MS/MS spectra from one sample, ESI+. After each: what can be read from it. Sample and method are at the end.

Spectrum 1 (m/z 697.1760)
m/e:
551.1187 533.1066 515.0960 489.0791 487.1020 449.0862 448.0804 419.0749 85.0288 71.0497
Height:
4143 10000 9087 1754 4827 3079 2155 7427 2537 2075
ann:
[C28H23O12+] [C28H21O11+] [C28H19O10+] - [C27H19O9+] [C24H17O9+] [C24H16O9+•] [C23H15O8+] [C4H5O2+] [C4H7O+]
Assignment: Ion formula probably C34H33O16+. It comes off at 5.8 min.

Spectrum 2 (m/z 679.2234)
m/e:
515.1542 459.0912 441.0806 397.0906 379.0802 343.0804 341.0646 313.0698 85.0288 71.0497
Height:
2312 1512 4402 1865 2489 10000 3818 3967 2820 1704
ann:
[C26H27O11+] [C22H19O11+] [C22H17O10+] [C21H17O8+] [C21H15O7+] [C18H15O7+] [C18H13O7+] - [C4H5O2+] [C4H7O+]
Assignment: Likely formula C32H38O16 ([M+H]+, ion C32H39O16+). It comes off at 5.8 min.

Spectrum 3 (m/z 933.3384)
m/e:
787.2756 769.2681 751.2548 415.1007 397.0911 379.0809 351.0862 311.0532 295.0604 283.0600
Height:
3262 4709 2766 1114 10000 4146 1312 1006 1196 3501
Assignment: Not annotated. It comes off at 5.8 min.

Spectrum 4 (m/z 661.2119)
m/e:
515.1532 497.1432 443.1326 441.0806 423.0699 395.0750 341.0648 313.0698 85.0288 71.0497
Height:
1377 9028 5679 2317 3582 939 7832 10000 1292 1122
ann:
[C26H27O11+] [C26H25O10+] [C23H23O9+] [C22H17O10+] [C22H15O9+] [C21H15O8+] [C18H13O7+] - [C4H5O2+] [C4H7O+]
Assignment: Ion formula probably C32H37O15+. It comes off at 5.9 min.

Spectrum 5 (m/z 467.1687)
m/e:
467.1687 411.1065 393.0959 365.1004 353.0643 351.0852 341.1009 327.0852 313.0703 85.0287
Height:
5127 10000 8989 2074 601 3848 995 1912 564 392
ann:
[precursor] [C22H19O8+] [C22H17O7+] - [C19H13O7+] [C20H15O6+] [C19H17O6+] [C18H15O6+] - -
Assignment: Ion formula probably C26H27O8+. It comes off at 5.9 min.

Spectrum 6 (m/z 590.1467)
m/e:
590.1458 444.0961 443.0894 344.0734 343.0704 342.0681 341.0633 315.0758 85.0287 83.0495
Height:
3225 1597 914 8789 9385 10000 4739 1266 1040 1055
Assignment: Fragments with one fitting formula: 85.0287 C4H5O2+, 83.0495 C5H7O+. Ranked ion formulas (unconfirmed): C22H28N3O16+ 0.45. It comes off at 6.0 min.

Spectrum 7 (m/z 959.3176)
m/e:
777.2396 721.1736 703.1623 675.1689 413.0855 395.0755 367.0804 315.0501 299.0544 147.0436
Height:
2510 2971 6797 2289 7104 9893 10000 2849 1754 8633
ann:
- - - - - - - - - [C9H7O2+]
Assignment: Ion formula probably C45H52N4NaO18+. This ion alone may not settle the call. It comes off at 6.1 min.

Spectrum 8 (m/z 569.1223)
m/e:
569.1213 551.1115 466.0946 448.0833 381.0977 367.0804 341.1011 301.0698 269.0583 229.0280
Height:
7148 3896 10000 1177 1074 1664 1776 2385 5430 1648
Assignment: Mass differences fit H2O to 551.1115. Ranked ion formulas (unconfirmed): C27H25N2O10S+ 0.08. It comes off at 6.1 min.

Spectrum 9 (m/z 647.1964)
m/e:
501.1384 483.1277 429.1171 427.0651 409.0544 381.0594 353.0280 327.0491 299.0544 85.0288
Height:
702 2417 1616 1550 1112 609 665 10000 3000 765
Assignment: Ranked ion formulas (unconfirmed): C31H35O15+ 0.84. The first would be C31H34O15 as [M+H]+. If C31H35O15+: main product ions: 501.1384 C25H25O11+, 483.1277 C25H23O10+, 429.1171 C22H21O9+, 427.0651 C21H15O10+, 409.0544 C21H13O9+, 381.0594 C20H13O8+, 327.0491 C17H11O7+, 299.0544 C16H11O6+, 85.0288 C4H5O2+. It comes off at 6.2 min.

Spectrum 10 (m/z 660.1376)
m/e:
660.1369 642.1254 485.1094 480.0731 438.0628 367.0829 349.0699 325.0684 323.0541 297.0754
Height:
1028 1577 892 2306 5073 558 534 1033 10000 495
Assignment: Mass differences fit H2O to 642.1254, C6H12O6 to 480.0731. It comes off at 6.2 min.

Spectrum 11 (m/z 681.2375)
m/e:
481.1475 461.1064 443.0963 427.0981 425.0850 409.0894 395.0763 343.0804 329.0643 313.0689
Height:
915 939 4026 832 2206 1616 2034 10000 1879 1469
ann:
- [C22H21O11+] [C22H19O10+] - - - - [C18H15O7+] [C17H13O7+] -
Assignment: Ion formula probably C32H41O16+. This ion alone may not settle the call. It comes off at 6.3 min.

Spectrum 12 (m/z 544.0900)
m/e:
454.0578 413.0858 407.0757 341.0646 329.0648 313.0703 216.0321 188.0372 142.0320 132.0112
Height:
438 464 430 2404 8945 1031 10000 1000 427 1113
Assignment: Ranked ion formulas (unconfirmed): C25H22NO11S+ 0.13. It comes off at 6.3 min.

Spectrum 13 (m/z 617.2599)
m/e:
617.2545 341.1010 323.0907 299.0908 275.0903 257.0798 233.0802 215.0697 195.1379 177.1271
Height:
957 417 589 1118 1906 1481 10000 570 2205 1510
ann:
[precursor] [C19H17O6+] [C19H15O5+] [C17H15O5+] [C15H15O5+] [C15H13O4+] [C13H13O4+] [C13H11O3+] [C12H19O2+] [C12H17O+]
Assignment: Likely formula C32H40O12 ([M+H]+, ion C32H41O12+). It comes off at 6.3 min.

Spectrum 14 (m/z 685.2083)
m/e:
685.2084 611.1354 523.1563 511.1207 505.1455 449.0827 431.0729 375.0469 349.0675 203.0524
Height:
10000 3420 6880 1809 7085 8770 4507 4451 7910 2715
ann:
[precursor] [C28H28NaO14+] [C26H28NaO10+] [C24H24NaO11+] [C26H26NaO9+] [C22H18NaO9+] [C22H16NaO8+] [C19H12NaO7+] [C18H14NaO6+] [C6H12NaO6+]
Assignment: Ion formula probably C32H38NaO15+. It comes off at 6.4 min.

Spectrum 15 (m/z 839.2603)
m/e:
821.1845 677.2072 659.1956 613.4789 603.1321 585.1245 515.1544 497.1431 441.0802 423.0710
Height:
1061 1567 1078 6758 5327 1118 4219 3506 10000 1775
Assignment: Mass differences fit C6H10O5 to 677.2072, C6H12O6 to 659.1956, C12H20O10 to 515.1544. It comes off at 6.4 min.

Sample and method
Source: Senna alexandrina
Acquired on: Orbitrap Fusion
Run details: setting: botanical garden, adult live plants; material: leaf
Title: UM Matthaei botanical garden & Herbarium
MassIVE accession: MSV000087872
